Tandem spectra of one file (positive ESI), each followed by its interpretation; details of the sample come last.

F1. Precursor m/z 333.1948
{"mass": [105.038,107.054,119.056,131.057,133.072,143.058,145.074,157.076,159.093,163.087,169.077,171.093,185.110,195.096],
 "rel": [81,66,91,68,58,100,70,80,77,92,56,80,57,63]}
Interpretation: Small ions: 157.076 C10H9N2+. No confident formula. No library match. Elutes at 3.5 min.

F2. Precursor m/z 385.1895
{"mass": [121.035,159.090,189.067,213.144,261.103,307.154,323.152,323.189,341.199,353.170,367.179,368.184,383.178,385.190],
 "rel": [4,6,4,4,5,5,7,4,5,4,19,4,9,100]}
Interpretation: Losses from the precursor: H2O to 367.179, CO2 to 341.199. No confident formula. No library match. Elutes at 3.5 min.

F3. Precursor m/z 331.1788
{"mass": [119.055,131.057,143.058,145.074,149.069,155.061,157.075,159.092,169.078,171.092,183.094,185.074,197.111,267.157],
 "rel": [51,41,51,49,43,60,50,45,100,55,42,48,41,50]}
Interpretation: Small ions: 171.092 C11H11N2+. Tentative formulas, best first: C15H28N2O4P+, score 0.18. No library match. Elutes at 3.3 min.

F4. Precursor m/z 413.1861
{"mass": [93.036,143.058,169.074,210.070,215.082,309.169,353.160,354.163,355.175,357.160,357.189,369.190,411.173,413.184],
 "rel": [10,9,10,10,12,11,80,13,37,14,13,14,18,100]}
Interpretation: No confident formula. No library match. Elutes at 3.4 min.

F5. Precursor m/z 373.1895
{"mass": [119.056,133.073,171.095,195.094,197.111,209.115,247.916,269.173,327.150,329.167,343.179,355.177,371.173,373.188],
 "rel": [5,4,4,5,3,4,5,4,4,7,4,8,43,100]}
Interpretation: Losses from the precursor: H2O to 355.177. No confident formula. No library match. Elutes at 3.5 min.

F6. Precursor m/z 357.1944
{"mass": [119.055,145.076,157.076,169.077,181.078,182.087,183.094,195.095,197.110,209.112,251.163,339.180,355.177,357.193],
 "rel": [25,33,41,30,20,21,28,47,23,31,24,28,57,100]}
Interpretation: Small ions: 157.076 C10H9N2+, 145.076 C9H9N2+. No confident formula. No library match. Elutes at 3.5 min.

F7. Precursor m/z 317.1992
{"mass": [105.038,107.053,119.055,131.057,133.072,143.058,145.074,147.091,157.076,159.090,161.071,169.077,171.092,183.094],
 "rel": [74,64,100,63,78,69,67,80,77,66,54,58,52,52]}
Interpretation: Small ions: 171.092 C11H11N2+, 169.077 C11H9N2+, 157.076 C10H9N2+. No confident formula. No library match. Elutes at 3.2 min.

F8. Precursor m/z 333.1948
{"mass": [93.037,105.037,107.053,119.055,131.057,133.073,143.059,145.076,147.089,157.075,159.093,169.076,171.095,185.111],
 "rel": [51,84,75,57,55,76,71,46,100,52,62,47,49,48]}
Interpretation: Small ions: 145.076 C9H9N2+. No confident formula. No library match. Elutes at 3.5 min.

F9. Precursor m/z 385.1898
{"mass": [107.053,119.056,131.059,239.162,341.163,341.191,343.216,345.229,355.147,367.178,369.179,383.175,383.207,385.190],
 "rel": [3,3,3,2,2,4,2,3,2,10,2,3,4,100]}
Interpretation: Losses from the precursor: H2O to 367.178. No confident formula. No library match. Elutes at 3.5 min.

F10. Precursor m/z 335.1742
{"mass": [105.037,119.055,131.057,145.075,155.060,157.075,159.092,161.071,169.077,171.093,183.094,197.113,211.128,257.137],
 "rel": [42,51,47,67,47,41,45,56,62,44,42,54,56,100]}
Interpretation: No confident formula. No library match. Elutes at 3.3 min.

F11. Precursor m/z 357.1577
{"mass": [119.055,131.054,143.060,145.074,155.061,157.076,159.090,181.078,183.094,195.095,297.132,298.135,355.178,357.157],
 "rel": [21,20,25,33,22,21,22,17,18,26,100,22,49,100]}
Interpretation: Small ions: 157.076 C10H9N2+. No confident formula. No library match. Elutes at 3.4 min.

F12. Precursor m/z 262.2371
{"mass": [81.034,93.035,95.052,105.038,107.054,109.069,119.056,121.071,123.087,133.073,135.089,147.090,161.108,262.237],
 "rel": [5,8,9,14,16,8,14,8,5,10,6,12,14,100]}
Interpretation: No confident formula. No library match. Elutes at 3.3 min.

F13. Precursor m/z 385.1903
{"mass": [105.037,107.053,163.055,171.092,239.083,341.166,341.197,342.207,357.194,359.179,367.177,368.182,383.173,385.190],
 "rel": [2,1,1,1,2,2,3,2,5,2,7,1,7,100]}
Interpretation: Losses from the precursor: CO to 357.194. Small ions: 171.092 C11H11N2+, 163.055 C13H7+. No confident formula. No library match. Elutes at 3.4 min.

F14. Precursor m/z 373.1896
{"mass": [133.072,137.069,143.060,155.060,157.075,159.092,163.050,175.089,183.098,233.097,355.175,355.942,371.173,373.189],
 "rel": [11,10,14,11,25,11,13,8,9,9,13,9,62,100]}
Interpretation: No confident formula. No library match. Elutes at 3.4 min.

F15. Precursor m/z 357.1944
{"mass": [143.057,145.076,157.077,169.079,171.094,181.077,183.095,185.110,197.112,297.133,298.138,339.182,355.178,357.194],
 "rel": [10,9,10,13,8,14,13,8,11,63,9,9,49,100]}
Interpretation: Losses from the precursor: H2O to 339.182. Small ions: 145.076 C9H9N2+. No confident formula. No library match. Elutes at 3.3 min.

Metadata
Organism or sample type: Sarcophyton glaucum
MS platform: maXis
Run details: extract: dichloromethane-methanol (1:1); method: C18 reverse phase, ESI positive, maXis; material: soft coral tissue, dried; genotype: clade F; latitude and longitude as deposited: 7.18 N, 134.36 E
Project: Sarcophyton coral samples from Palau
